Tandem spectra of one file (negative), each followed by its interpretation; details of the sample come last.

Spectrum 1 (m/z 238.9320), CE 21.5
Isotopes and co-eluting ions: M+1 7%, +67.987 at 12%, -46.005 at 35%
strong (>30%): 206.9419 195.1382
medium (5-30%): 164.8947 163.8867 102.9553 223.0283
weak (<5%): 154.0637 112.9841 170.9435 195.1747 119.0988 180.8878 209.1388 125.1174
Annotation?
Reads as inorganic or metal-containing ion. Retention 35.7 min.

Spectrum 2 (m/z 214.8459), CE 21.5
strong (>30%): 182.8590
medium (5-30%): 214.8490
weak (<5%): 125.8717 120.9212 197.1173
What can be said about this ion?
Reads as inorganic or metal-containing ion. A better scan would help confirm this. The spectrum may be mixed. Retention 35.7 min.

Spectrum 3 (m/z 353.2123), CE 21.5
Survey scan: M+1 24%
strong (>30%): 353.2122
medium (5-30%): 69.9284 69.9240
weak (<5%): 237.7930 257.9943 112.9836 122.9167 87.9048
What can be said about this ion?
Best ion formula, uncertain: C23H29O3-. A better scan would help confirm this. Retention 35.7 min.

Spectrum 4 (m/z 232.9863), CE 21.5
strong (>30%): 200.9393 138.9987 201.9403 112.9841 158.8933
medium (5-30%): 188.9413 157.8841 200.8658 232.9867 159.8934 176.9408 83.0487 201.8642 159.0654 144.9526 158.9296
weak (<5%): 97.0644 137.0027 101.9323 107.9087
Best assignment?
Reads as inorganic or metal-containing ion. The spectrum may be mixed. Retention 35.7 min.

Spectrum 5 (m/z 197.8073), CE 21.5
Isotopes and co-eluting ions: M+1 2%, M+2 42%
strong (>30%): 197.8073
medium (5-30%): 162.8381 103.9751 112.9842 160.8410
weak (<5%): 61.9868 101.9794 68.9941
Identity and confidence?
Reads as inorganic or metal-containing ion. Retention 35.7 min.

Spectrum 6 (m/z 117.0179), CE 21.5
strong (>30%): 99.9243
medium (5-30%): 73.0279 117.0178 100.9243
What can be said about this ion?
Reads as inorganic or metal-containing ion. The spectrum may be mixed. Retention 35.8 min.

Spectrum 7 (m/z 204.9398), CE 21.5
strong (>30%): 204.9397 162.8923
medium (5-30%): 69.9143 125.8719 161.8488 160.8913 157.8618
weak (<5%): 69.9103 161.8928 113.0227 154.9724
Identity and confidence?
Reads as inorganic or metal-containing ion. Retention 35.7 min.

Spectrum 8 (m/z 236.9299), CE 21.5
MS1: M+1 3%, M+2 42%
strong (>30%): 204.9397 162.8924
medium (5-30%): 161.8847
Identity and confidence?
Reads as inorganic or metal-containing ion. Retention 35.7 min.

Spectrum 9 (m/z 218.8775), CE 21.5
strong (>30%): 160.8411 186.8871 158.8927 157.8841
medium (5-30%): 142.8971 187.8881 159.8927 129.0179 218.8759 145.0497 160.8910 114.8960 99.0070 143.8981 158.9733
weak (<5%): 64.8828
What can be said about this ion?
Reads as inorganic or metal-containing ion. The spectrum may be mixed. Retention 35.7 min.

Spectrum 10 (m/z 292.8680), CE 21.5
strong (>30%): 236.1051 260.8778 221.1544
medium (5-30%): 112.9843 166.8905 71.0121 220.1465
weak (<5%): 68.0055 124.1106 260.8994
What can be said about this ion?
Reads as inorganic or metal-containing ion. A better scan would help confirm this. The spectrum may be mixed. Retention 35.7 min.

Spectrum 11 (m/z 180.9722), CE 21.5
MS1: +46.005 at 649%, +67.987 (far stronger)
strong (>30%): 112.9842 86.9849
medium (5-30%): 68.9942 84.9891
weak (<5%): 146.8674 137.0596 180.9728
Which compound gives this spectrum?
Reads as inorganic or metal-containing ion. Retention 35.8 min.

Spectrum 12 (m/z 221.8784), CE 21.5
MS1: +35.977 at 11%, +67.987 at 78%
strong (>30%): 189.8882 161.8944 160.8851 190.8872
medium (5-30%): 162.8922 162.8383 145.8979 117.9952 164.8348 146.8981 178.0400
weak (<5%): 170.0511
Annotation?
Reads as inorganic or metal-containing ion. Retention 35.6 min.

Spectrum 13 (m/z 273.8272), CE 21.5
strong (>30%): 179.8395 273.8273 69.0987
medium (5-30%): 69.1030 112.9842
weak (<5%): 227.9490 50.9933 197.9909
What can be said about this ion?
Reads as inorganic or metal-containing ion. Retention 35.7 min.

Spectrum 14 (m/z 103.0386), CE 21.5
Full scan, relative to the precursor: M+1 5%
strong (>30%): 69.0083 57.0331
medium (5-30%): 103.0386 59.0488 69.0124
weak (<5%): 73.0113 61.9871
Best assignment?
Neutral losses: CO2 to 59.0488, CH2O2 to 57.0331. Formula: undetermined. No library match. Retention 35.8 min.

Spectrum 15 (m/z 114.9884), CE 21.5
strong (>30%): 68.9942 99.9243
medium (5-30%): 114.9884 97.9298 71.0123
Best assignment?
Reads as inorganic or metal-containing ion. A better scan would help confirm this. The spectrum may be mixed. Retention 35.7 min.

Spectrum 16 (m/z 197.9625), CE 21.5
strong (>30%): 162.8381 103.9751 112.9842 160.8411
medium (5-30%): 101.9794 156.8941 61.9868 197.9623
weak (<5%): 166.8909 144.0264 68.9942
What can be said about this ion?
Reads as inorganic or metal-containing ion. The spectrum may be mixed. Retention 35.6 min.

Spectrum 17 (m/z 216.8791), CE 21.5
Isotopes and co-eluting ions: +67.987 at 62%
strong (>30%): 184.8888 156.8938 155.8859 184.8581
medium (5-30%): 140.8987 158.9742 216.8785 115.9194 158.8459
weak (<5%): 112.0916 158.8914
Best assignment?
Reads as inorganic or metal-containing ion. Retention 35.6 min.

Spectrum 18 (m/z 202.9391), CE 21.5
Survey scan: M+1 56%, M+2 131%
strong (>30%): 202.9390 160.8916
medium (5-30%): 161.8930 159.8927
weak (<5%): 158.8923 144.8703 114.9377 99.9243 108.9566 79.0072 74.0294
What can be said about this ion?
Reads as inorganic or metal-containing ion. Retention 35.7 min.

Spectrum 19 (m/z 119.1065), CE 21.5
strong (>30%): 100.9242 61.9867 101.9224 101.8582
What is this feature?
Reads as inorganic or metal-containing ion. A better scan would help confirm this. The spectrum may be mixed. Retention 35.6 min.

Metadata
Sample origin: Solanum lycopersicum
Instrument: Thermo Q Exactive Plus Orbitrap
Strain: Moneymaker
Material: roots
Extract: isopropanol/chloroform/methanol lipid extraction
Treatment: hypoxia (48 h waterlogging)
Method: C30 reversed phase, negative mode
Run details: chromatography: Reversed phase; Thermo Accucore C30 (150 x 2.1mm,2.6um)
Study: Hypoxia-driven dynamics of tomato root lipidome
